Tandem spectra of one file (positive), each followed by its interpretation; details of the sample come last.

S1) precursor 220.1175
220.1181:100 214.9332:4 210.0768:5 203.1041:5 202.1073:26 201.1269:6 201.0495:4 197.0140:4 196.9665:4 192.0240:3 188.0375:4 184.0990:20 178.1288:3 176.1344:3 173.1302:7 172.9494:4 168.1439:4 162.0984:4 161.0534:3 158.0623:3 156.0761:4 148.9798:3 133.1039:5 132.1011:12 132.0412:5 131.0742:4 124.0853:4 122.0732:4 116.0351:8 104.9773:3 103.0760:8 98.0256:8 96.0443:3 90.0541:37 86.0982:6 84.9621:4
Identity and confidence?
Ion C9H18NO5+, likely [M+H]+ of C9H17NO5; structure open. RT 0.6 min.

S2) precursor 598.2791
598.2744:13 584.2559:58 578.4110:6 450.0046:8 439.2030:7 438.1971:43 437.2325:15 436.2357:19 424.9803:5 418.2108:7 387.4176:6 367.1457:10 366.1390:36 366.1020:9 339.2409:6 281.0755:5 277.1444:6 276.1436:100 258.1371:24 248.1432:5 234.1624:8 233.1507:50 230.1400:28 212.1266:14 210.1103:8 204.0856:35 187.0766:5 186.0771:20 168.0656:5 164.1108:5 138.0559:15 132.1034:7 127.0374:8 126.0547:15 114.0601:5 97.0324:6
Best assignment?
Ion C24H44N3O14+, likely [M+H]+ of C24H43N3O14; structure open. A better scan would help confirm this. RT 0.6 min.
Peak formulas, by exact mass: m/z 598.2744 C24H44N3O14+ (precursor); m/z 438.1971 C18H32NO11+ (loss of C6H12N2O3); m/z 366.1390 C14H24NO10+; m/z 366.1020 C13H20NO11+; m/z 339.2409 C22H31N2O+; m/z 281.0755 C12H13N2O6+; m/z 276.1436 C12H22NO6+; m/z 258.1371 C15H18N2O2+•; m/z 248.1432 C18H18N+; m/z 233.1507 C10H21N2O4+; m/z 230.1400 C14H18N2O+•; m/z 212.1266 C11H18NO3+; m/z 204.0856 C8H14NO5+; m/z 186.0771 C8H12NO4+; m/z 168.0656 C8H10NO3+; m/z 138.0559 C7H8NO2+; m/z 126.0547 C6H8NO2+
Candidates for C24H43N3O14 [M+H]+, with the chance of each: 9% CCC(C)C(NC(=O)C(N)C(C)OC1OC(CO)C(O)C(OC2OC(CO)C(O)C(O)C2O)C1NC(C)=O)C(=O)O (in silico); 3% CC(=O)NC1C(OC(C)C(N)C(=O)NC(CC(C)C)C(=O)O)OC(CO)C(O)C1OC1OC(CO)C(O)C(O)C1O (in silico); 88% something else

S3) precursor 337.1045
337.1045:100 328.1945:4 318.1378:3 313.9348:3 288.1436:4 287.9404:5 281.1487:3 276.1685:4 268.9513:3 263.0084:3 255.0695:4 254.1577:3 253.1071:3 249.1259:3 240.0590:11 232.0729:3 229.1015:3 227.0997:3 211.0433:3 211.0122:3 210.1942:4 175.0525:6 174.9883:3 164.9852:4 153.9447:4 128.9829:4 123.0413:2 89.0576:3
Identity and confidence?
Tentative composition C18H18NaO5+. Another ion of the same compound would help confirm this. RT 0.6 min.

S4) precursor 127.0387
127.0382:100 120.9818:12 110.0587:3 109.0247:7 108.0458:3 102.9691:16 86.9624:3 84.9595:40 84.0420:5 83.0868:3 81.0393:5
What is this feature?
Likely inorganic or metal-containing ion. RT 0.6 min.

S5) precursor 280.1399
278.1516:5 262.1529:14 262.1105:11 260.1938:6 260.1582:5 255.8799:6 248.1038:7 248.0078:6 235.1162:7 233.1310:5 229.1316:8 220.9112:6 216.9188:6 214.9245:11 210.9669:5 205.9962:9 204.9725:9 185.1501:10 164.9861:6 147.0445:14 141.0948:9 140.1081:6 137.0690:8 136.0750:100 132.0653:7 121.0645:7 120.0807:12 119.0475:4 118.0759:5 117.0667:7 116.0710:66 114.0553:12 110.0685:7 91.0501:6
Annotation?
Low-mass fragments fit 132.0653 C5H10NO3+, 116.0710 C5H10NO2+, 114.0553 C5H8NO2+. Ranked ion formulas (unconfirmed): C11H22NO7+ 0.38. RT 0.7 min.

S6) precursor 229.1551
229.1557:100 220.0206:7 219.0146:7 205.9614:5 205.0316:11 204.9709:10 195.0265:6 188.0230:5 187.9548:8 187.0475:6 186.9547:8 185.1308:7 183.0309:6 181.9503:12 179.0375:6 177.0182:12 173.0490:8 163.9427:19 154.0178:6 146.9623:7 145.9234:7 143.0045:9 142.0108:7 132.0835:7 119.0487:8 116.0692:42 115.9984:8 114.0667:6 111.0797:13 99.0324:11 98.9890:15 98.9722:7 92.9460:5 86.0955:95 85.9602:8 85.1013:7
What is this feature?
Tentative composition C11H21N2O3+. RT 0.8 min.

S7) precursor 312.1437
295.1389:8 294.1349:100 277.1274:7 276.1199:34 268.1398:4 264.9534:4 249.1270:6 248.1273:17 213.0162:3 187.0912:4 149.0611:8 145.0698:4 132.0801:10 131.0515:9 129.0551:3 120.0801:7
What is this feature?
Ion C15H22NO6+, likely [M+H]+ of C15H21NO6; structure open. A better scan would help confirm this. RT 0.9 min.
Peak formulas, by exact mass: m/z 294.1349 C15H20NO5+ (loss of H2O); m/z 248.1273 C14H18NO3+ (loss of CH2O2 + H2O); m/z 132.0801 C9H10N+ (loss of C6H12O6); m/z 120.0801 C8H10N+ (loss of C7H12O6)

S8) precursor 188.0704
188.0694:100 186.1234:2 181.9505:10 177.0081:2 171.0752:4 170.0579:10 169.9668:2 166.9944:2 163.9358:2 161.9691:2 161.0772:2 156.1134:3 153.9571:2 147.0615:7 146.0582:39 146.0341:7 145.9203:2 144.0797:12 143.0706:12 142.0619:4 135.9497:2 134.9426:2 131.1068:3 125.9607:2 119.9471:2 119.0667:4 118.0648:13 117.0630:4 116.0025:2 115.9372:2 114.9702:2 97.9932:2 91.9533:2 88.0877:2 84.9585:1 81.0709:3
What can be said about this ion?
Composition C11H10NO2+; not identified further. RT 0.9 min.

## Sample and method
Organism or sample type: Homo sapiens
MS platform: impact
Study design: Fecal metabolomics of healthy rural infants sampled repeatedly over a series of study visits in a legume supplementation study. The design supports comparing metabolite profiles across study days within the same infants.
Material: feces
Extract: ethanol-water (9:1)
Method: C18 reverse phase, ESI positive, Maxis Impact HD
Time: day 6
Clinical group: healthy
Project: Malawi Legume Study
